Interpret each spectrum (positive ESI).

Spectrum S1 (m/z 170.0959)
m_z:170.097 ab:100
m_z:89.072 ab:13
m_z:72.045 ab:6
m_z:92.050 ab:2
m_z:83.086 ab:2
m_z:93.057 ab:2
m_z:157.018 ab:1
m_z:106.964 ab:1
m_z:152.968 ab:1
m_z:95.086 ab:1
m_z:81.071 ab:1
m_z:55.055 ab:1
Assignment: The ion is C12H12N+. RT = 58 s CE 30.

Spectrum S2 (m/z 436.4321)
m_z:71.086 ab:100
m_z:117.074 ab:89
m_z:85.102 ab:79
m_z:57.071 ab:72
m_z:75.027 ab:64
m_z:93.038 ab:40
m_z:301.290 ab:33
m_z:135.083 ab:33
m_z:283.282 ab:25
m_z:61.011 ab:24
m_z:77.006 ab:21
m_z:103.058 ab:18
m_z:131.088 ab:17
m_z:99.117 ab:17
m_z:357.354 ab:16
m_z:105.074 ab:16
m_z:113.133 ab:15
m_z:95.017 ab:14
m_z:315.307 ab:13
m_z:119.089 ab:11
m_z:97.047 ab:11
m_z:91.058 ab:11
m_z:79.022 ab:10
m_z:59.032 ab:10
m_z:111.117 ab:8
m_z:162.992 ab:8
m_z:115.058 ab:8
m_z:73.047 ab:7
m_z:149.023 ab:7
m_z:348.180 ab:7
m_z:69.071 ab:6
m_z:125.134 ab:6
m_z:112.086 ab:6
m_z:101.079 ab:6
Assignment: By mass alone: 113.133 C8H17+, 99.117 C7H15+, 85.102 C6H13+, 71.086 C5H11+, 69.071 C5H9+. RT = 58 s CE 30.

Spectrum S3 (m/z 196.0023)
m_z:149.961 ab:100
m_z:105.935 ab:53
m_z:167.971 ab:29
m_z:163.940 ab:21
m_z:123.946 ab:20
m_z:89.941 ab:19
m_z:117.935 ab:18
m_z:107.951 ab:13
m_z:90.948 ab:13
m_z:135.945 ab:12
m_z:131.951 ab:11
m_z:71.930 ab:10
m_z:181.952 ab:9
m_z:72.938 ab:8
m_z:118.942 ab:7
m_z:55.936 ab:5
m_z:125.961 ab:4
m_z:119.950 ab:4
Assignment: Reads as inorganic or metal-containing ion. Estimated probability 0.80. RT = 58 s CE 30.

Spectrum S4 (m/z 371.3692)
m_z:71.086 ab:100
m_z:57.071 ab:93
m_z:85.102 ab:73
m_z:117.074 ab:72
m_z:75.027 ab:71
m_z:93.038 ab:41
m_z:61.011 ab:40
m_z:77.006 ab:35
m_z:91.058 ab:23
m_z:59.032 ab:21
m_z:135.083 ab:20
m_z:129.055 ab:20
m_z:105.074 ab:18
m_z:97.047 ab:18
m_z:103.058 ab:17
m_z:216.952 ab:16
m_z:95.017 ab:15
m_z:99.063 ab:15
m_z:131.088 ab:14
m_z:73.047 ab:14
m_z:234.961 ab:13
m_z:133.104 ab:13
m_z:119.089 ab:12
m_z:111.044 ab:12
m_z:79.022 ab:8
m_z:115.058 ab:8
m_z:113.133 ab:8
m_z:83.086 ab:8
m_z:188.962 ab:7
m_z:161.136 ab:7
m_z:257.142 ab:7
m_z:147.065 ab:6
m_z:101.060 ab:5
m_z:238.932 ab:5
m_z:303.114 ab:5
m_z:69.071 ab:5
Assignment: By mass alone: 129.055 C6H9O3+, 113.133 C8H17+, 111.044 C6H7O2+, 101.060 C5H9O2+, 85.102 C6H13+, 83.086 C6H11+, 71.086 C5H11+. RT = 62 s CE 30.

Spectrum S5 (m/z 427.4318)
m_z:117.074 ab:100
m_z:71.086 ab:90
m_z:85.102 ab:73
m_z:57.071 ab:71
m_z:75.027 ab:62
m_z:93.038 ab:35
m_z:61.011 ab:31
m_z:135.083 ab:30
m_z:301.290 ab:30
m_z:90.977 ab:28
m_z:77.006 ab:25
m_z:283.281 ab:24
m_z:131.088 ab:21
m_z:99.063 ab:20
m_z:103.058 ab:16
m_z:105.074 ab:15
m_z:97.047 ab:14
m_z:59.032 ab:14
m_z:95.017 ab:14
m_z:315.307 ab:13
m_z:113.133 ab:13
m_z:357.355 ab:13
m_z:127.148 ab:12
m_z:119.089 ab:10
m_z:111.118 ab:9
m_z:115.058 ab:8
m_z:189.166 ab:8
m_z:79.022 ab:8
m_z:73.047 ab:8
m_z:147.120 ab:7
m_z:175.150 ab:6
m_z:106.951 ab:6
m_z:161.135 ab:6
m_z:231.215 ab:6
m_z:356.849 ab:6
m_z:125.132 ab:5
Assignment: By mass alone: 125.132 C9H17+, 113.133 C8H17+, 111.118 C8H15+, 85.102 C6H13+, 71.086 C5H11+. RT = 65 s CE 30.

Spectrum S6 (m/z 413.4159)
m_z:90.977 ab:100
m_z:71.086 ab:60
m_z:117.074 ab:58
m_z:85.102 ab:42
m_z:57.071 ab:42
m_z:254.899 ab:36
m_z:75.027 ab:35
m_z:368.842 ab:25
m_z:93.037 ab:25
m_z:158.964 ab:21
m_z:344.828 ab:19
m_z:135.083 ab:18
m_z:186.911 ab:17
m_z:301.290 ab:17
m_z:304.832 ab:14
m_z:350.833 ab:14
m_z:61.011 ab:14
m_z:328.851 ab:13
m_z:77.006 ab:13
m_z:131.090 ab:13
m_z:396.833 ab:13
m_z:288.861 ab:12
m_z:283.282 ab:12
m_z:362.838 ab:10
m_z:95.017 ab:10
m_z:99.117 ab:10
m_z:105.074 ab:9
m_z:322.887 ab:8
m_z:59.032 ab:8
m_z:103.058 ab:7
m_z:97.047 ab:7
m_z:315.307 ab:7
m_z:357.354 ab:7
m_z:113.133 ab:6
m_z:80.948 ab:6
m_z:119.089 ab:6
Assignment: By mass alone: 113.133 C8H17+, 99.117 C7H15+, 85.102 C6H13+, 71.086 C5H11+. RT = 66 s CE 30.

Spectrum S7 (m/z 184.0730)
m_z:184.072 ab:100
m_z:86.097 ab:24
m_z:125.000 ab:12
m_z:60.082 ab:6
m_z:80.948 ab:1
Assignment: Neutral losses: C3H9N to 125.000, H3PO4 to 86.097. Candidate ion formulas, none certain: C5H15NO4P+, score 0.51. Assuming C5H15NO4P+: fragment formulas: 125.000 C2H6O4P+, 86.097 C5H12N+, 60.082 C3H10N+. RT = 68 s CE 30.

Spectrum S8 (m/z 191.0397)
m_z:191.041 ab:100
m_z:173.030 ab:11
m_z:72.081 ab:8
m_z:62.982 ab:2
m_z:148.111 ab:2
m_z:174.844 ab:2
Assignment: Neutral losses: H2O to 173.030. RT = 69 s CE 30.

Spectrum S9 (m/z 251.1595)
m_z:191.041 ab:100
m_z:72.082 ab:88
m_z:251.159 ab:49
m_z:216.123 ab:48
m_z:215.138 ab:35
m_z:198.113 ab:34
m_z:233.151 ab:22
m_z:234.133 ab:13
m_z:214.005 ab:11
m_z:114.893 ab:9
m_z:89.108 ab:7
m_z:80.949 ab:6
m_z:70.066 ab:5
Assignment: C10H23N2O5+; most likely C10H22N2O5 as [M+H]+. No structure assigned. Likely class: Organooxygen compounds. Estimated probability 0.95. RT = 71 s CE 30.
Fragment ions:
- 70.066 = C4H8N+
- 72.082 = C4H10N+
- 89.108 = C4H13N2+
- 198.113 = C10H16NO3+ (2 H2O + NH3 lost)
- 216.123 = C10H18NO4+ (H2O + NH3 lost)
- 233.151 = C10H21N2O4+ (H2O lost)
- 251.159 = C10H23N2O5+ (precursor)

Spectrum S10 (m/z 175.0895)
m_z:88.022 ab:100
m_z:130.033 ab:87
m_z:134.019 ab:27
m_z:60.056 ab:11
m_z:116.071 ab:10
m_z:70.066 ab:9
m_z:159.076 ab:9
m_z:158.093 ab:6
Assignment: Ion formula probably C7H15N2OS+. Estimated probability 0.51. RT = 77 s CE 30.
Fragment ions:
- 70.066 = C4H8N+
- 88.022 = C3H6NS+ (C4H9NO lost)
- 130.033 = C5H8NOS+ (C2H7N lost)

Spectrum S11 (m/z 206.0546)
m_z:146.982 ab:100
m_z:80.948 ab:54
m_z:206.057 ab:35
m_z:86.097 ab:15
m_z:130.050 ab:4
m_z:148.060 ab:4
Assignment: [M+Na]+ of C5H14NO4P, probably Phosphocholine, C[N+](C)(C)CCOP(=O)([O-])O. Likely class: Organic phosphoric acids and derivatives. Estimated probability 0.73. RT = 78 s CE 30.
Structure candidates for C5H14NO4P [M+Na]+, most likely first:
- 0.73 Phosphocholine, C[N+](C)(C)CCOP(=O)([O-])O
- 0.27 other
Fragment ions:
- 86.097 = C5H12N+
- 146.982 = C2H5NaO4P+ (C3H9N lost)
- 206.057 = C5H14NNaO4P+ (precursor)

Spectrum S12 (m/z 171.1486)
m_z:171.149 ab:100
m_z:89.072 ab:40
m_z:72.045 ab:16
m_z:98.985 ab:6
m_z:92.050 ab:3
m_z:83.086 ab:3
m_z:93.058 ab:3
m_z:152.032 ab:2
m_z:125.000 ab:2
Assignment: Tentatively 3-Cyclohexyl-1,1-dimethylurea, CN(C)C(=O)NC1CCCCC1 (C9H18N2O, [M+H]+). Estimated probability 0.64. RT = 80 s CE 30.
Structure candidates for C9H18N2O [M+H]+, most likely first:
- 0.64 3-Cyclohexyl-1,1-dimethylurea, CN(C)C(=O)NC1CCCCC1
- 0.36 other
Fragment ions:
- 72.045 = C3H6NO+ (C6H13N lost)
- 83.086 = C6H11+ (C3H8N2O lost)
- 89.072 = C3H9N2O+ (C6H10 lost)
- 92.050 = C6H6N+ (C3H13NO lost)
- 171.149 = C9H19N2O+ (precursor)

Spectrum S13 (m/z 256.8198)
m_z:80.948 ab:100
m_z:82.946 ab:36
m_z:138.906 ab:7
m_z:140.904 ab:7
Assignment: Reads as inorganic or metal-containing ion. Estimated probability 0.80. RT = 81 s CE 30.

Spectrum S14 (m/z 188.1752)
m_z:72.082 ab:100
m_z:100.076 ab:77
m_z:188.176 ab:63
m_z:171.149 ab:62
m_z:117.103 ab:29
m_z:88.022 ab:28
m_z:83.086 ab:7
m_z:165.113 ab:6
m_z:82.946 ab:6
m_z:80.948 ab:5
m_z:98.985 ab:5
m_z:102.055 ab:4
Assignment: Tentatively N1-Acetylspermidine, CC(=O)NCCCNCCCCN (C9H21N3O, [M+H]+). Estimated probability 0.68. RT = 83 s CE 30.
Structure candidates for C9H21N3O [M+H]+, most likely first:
- 0.68 N1-Acetylspermidine, CC(=O)NCCCNCCCCN
- 0.32 other
Fragment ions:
- 72.082 = C4H10N+
- 83.086 = C6H11+
- 100.076 = C5H10NO+ (C4H12N2 lost)
- 117.103 = C5H13N2O+ (C4H9N lost)
- 171.149 = C9H19N2O+ (NH3 lost)
- 188.176 = C9H22N3O+ (precursor)

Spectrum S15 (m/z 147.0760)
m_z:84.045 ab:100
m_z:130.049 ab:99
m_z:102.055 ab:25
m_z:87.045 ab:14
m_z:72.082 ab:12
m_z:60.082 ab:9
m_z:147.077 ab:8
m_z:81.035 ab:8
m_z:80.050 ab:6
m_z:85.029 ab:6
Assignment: [M+H]+ of C5H10N2O3, probably Glutamine, NC(=O)CCC(N)C(=O)O. Likely class: Carboxylic acids and derivatives. Estimated probability 0.90. RT = 83 s CE 30.
Structure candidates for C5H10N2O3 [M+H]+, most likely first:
- 0.90 Glutamine, NC(=O)CCC(N)C(=O)O
- 0.10 other
Fragment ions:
- 60.082 = C3H10N+ (C2HNO3 lost)
- 72.082 = C4H10N+ (CHNO3 lost)
- 84.045 = C4H6NO+ (CH5NO2 lost)
- 85.029 = C4H5O2+ (CH6N2O lost)
- 87.045 = C4H7O2+ (CH4N2O lost)
- 102.055 = C4H8NO2+ (CH3NO lost)
- 130.049 = C5H8NO3+ (NH3 lost)
- 147.077 = C5H11N2O3+ (precursor)

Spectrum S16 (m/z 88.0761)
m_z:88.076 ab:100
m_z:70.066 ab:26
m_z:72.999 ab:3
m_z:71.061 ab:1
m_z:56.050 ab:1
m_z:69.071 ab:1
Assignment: Neutral losses: H2O to 70.066. By mass alone: 70.066 C4H8N+. Often a marker: 70.066 (proline immonium); isomers are possible. RT = 85 s CE 30.

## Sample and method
Species: Homo sapiens
Mass spectrometer: Agilent 6545 QTOF
Strain: MDA-MB-231
Material: breast cancer cells
Genotype: KDM2B knockdown (shKDM2B)
Extract: 80% methanol
This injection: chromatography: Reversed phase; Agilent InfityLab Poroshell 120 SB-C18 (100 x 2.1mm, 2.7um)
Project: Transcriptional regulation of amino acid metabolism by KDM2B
